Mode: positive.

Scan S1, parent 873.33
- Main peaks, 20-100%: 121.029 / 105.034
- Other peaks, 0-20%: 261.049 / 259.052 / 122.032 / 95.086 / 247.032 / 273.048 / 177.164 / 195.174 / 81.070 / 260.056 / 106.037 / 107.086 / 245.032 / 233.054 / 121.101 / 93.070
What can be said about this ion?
Small ions: 95.086 C7H11+, 81.070 C6H9+. Retention time: 425 s.

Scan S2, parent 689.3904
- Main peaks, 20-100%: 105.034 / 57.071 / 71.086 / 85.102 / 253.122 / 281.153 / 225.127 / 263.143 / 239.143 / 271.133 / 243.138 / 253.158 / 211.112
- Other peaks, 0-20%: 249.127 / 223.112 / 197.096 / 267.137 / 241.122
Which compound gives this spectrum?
Small ions: 85.102 C6H13+, 71.086 C5H11+. Retention time: 427 s.

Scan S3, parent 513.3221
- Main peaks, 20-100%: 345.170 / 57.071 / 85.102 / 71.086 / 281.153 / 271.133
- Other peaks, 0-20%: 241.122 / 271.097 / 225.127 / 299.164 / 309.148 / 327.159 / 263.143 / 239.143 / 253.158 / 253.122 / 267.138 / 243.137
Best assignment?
Small ions: 85.102 C6H13+, 71.086 C5H11+. Retention time: 427 s.

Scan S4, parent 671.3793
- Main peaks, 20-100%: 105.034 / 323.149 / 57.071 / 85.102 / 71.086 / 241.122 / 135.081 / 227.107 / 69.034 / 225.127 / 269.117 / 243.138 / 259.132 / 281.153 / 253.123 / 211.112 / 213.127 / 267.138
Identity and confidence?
Small ions: 135.081 C9H11O+, 85.102 C6H13+, 71.086 C5H11+, 69.034 C4H5O+, 57.071 C4H9+. Retention time: 428 s.

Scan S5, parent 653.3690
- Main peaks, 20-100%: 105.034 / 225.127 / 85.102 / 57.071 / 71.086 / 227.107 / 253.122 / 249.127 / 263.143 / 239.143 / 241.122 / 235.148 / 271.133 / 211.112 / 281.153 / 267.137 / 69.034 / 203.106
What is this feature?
Small ions: 85.102 C6H13+, 71.086 C5H11+, 69.034 C4H5O+. Retention time: 428 s.

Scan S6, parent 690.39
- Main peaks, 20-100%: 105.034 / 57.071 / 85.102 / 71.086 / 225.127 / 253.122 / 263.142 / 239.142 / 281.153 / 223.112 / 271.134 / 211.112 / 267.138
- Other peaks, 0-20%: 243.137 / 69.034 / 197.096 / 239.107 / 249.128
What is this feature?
Small ions: 85.102 C6H13+, 71.086 C5H11+, 69.034 C4H5O+. Retention time: 429 s.

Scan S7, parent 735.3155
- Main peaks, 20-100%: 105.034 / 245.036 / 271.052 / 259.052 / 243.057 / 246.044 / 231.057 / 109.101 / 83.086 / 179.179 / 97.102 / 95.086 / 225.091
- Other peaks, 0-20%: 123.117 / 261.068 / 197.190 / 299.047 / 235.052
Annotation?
Small ions: 123.117 C9H15+, 109.101 C8H13+, 97.102 C7H13+, 95.086 C7H11+, 83.086 C6H11+. Retention time: 431 s.

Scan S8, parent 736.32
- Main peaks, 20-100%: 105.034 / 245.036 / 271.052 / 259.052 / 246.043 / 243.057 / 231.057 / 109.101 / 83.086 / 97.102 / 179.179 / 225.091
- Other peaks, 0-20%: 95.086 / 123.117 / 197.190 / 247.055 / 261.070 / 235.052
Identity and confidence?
Best ion formula, uncertain: C38H52ClO12+. The selected precursor is its M+1 isotope peak. (p = 0.67). Retention time: 431 s.

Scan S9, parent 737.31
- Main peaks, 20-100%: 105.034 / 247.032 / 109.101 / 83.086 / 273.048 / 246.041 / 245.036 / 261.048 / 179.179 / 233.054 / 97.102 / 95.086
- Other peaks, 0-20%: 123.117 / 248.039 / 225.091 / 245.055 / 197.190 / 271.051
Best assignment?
Small ions: 123.117 C9H15+, 109.101 C8H13+, 97.102 C7H13+, 95.086 C7H11+, 83.086 C6H11+. Retention time: 431 s.

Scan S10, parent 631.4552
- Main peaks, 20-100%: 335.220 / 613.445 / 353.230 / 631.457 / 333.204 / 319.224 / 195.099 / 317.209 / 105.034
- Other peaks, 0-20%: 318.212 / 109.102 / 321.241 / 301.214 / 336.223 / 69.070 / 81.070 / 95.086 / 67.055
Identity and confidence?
Small ions: 109.102 C8H13+, 95.086 C7H11+, 81.070 C6H9+, 69.070 C5H9+, 67.055 C5H7+. Retention time: 432 s.

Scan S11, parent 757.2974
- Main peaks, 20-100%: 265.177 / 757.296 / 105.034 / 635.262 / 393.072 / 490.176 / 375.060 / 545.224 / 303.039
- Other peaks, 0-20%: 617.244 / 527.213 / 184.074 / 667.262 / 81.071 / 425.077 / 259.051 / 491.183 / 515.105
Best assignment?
Small ions: 81.071 C6H9+. Retention time: 432 s.

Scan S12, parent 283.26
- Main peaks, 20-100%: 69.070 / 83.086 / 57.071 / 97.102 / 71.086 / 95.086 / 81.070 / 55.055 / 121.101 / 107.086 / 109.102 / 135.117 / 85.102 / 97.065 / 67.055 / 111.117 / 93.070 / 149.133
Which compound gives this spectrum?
Small ions: 83.086 C6H11+, 81.070 C6H9+, 71.086 C5H11+, 69.070 C5H9+, 67.055 C5H7+, 57.071 C4H9+, 55.055 C4H7+. Retention time: 432 s.

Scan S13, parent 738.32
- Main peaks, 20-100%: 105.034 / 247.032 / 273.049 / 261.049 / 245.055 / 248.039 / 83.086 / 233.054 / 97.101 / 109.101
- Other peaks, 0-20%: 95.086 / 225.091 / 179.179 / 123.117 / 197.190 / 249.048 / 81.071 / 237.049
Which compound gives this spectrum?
Small ions: 123.117 C9H15+, 109.101 C8H13+, 97.101 C7H13+, 95.086 C7H11+, 83.086 C6H11+, 81.071 C6H9+. Retention time: 432 s.

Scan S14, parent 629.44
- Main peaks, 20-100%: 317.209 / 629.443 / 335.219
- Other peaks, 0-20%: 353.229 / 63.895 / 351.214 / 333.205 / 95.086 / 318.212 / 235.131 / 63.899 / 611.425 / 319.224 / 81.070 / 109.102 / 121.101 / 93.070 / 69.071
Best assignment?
Small ions: 109.102 C8H13+, 95.086 C7H11+, 81.070 C6H9+. Retention time: 433 s.

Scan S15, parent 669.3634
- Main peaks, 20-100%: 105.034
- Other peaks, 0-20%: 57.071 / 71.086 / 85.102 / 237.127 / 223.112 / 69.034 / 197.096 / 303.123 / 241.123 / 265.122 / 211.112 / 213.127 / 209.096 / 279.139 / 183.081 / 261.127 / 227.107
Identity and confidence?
Small ions: 85.102 C6H13+, 71.086 C5H11+, 69.034 C4H5O+. Retention time: 433 s.

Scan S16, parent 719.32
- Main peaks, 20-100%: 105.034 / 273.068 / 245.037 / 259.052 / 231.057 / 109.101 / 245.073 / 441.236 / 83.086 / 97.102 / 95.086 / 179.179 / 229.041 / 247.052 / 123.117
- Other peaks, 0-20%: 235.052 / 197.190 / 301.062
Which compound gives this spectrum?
Small ions: 123.117 C9H15+, 109.101 C8H13+, 97.102 C7H13+, 95.086 C7H11+, 83.086 C6H11+. Retention time: 438 s.

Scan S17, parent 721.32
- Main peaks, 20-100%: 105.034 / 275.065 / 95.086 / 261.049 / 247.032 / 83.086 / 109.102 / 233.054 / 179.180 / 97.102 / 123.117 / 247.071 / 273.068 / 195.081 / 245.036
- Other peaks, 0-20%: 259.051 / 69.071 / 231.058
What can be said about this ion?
Small ions: 123.117 C9H15+, 109.102 C8H13+, 97.102 C7H13+, 95.086 C7H11+, 83.086 C6H11+. Retention time: 439 s.

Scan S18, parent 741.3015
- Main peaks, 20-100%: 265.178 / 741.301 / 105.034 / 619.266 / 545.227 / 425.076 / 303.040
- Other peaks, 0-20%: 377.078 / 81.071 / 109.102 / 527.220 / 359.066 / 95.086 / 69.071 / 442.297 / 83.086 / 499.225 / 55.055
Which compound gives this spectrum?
Small ions: 109.102 C8H13+, 95.086 C7H11+, 83.086 C6H11+. Retention time: 440 s.

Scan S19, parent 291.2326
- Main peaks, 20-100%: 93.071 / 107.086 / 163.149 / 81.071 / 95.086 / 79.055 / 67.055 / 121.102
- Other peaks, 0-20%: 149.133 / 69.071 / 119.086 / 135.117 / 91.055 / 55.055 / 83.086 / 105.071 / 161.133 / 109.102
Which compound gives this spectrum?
Small ions: 163.149 C12H19+, 161.133 C12H17+, 149.133 C11H17+, 135.117 C10H15+, 121.102 C9H13+, 119.086 C9H11+, 109.102 C8H13+, 107.086 C8H11+, 105.071 C8H9+, 95.086 C7H11+, 93.071 C7H9+, 91.055 C7H7+, 83.086 C6H11+. Retention time: 440 s.

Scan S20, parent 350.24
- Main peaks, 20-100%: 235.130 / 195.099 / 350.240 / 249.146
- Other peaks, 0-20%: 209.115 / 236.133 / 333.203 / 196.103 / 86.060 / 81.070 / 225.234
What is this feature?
Small ions: 86.060 C4H8NO+, 81.070 C6H9+. Retention time: 440 s.

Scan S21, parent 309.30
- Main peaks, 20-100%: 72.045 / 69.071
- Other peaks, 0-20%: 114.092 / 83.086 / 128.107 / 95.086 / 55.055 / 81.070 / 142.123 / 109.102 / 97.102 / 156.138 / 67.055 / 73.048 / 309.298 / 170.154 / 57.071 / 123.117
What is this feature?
Small ions: 109.102 C8H13+, 97.102 C7H13+, 95.086 C7H11+, 83.086 C6H11+, 81.070 C6H9+, 72.045 C3H6NO+, 69.071 C5H9+, 67.055 C5H7+. Retention time: 448 s.

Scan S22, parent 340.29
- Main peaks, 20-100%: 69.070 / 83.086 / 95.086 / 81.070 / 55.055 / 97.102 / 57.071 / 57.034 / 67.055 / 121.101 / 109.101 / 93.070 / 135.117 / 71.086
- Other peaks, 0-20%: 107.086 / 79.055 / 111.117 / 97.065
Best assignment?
Small ions: 135.117 C10H15+, 121.101 C9H13+, 111.117 C8H15+, 109.101 C8H13+, 107.086 C8H11+, 97.102 C7H13+, 97.065 C6H9O+, 95.086 C7H11+, 93.070 C7H9+, 83.086 C6H11+, 81.070 C6H9+, 79.055 C6H7+, 71.086 C5H11+, 69.070 C5H9+, 67.055 C5H7+, 57.071 C4H9+, 57.034 C3H5O+. Retention time: 450 s.

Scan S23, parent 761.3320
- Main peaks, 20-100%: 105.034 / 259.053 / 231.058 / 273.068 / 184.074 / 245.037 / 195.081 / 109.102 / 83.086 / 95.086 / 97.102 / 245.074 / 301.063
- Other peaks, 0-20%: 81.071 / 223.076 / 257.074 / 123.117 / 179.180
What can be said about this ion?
Small ions: 123.117 C9H15+, 109.102 C8H13+, 97.102 C7H13+, 95.086 C7H11+. Retention time: 452 s.

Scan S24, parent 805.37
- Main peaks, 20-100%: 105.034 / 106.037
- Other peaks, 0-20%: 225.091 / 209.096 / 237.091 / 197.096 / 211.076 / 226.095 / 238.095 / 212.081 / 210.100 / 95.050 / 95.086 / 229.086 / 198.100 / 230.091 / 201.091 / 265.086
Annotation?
Small ions: 95.086 C7H11+, 95.050 C6H7O+. Retention time: 453 s.

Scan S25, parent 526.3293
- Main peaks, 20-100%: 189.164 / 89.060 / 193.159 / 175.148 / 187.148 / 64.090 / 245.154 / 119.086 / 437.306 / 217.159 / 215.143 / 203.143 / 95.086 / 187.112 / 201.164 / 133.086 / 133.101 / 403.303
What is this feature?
Small ions: 133.101 C10H13+, 133.086 C6H13O3+, 119.086 C9H11+, 95.086 C7H11+, 89.060 C4H9O2+. Often a marker: 133.086 (polyethylene glycol unit), 89.060 (polyethylene glycol unit); isomers are possible. Retention time: 454 s.

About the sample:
Source: Euphorbiaceae
Instrument: Q-Exactive Plus
Preparation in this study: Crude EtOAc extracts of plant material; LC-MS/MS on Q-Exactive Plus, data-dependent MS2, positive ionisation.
Method: Q-Exactive Plus, ddMS2, positive mode
Extract: ethyl acetate
Setting: New Caledonia
Material: plant crude extract
Data set: New Caledonian Euphorbiaceae part2
